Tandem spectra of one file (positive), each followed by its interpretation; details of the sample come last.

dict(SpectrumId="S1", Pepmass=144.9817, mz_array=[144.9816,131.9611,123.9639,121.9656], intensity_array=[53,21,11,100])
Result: Likely inorganic or metal-containing ion. tR 13.9 min.

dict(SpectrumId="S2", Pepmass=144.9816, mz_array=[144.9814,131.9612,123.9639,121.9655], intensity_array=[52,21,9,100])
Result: Likely inorganic or metal-containing ion. tR 14.0 min.

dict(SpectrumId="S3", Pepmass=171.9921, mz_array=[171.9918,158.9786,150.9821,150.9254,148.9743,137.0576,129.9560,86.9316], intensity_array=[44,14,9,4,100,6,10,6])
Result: Likely inorganic or metal-containing ion. This scan alone may not settle the call. tR 14.0 min.

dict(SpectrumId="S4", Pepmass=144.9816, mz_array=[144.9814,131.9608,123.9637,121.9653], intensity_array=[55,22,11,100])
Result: Likely inorganic or metal-containing ion. tR 14.0 min.

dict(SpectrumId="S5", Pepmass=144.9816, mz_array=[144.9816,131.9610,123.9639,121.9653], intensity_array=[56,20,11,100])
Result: Likely inorganic or metal-containing ion. tR 14.0 min.

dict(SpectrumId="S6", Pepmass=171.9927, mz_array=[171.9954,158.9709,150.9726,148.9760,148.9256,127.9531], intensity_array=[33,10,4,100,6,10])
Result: Likely inorganic or metal-containing ion. tR 14.0 min.

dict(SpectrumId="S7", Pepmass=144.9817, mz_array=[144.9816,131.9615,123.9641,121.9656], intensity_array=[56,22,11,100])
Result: Likely inorganic or metal-containing ion. tR 13.9 min.

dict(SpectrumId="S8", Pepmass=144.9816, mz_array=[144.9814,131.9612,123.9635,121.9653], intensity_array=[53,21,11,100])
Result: Likely inorganic or metal-containing ion. tR 14.0 min.

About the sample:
Organism: Citrus sinensis
Instrument: maXis 4G
Study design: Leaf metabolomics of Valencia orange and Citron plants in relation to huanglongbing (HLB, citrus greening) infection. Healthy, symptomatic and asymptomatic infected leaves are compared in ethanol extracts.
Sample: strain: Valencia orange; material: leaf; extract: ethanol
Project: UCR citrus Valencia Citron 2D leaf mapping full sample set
